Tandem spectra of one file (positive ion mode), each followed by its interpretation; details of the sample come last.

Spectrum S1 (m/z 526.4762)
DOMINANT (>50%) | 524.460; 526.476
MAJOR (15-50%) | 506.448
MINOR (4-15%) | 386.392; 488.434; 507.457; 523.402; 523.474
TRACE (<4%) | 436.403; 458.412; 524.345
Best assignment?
Tentative formulas, best first: C34H60N3O+, score 0.10. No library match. Observed at 9.0 min.

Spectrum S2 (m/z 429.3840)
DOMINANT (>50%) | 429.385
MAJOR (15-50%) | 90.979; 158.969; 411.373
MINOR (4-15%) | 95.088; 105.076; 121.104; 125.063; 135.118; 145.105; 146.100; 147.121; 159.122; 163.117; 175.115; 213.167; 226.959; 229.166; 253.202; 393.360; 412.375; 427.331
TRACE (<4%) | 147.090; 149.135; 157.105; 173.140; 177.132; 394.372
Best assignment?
Mass differences fit H2O to 411.373, 2 H2O to 393.360. By mass alone: 135.118 C10H15+. No formula scored well. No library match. Observed at 9.4 min.

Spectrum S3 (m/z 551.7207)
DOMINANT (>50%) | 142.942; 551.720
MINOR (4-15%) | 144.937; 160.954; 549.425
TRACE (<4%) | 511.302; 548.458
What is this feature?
Reads as inorganic or metal-containing ion. (p = 0.80). Observed at 9.8 min.

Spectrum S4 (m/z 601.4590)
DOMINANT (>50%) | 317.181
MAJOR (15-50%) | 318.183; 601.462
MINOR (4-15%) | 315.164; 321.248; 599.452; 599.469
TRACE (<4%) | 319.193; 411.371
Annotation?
Tentative formulas, best first: C36H61N2O5+, score 0.18. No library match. Observed at 10.1 min.

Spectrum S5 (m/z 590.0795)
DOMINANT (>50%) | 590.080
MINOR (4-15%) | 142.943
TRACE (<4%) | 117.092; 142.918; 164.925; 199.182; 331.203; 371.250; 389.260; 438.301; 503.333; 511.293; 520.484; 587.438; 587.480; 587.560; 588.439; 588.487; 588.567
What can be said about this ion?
Reads as inorganic or metal-containing ion. A better scan would help confirm this. (p = 0.75). Observed at 10.2 min.

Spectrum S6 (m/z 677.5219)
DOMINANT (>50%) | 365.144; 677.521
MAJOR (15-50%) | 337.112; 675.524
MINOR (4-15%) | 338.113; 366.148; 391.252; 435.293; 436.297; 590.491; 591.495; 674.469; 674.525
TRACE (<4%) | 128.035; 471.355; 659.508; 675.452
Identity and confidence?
Tentative formulas, best first: C36H74N2O7P+, score 0.17. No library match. Observed at 10.4 min.

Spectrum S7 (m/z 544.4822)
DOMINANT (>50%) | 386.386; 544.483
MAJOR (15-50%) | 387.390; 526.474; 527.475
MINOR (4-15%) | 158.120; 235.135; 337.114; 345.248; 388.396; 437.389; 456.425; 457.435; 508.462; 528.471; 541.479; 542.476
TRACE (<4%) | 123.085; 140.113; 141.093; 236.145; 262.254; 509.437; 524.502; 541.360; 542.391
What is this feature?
Mass differences fit H2O to 526.474. Tentative formulas, best first: C34H62N3O2+, score 0.35. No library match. Observed at 10.4 min.

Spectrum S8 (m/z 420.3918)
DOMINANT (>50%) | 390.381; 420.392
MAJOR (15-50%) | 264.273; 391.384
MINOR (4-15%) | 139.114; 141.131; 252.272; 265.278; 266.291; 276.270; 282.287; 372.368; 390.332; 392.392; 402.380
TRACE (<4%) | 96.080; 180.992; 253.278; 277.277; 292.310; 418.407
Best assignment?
Mass differences fit CH2O to 390.381. Tentative formulas, best first: C26H50N3O+, score 0.49. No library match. Observed at 10.5 min.

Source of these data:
Organism: Homo sapiens
Instrument: impact
Study design: Fecal metabolomics of children and adolescents with type 1 diabetes compared with healthy controls. Stool extracts were analysed by untargeted LC-MS/MS, with solvent, resuspension and no-injection blanks and standard mixes as controls.
Clinical group: type 1 diabetes
Material: feces
Extract: methanol-water (1:1)
Method: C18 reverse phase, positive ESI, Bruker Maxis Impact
Dataset: SEED Grants - - Fecal
Repository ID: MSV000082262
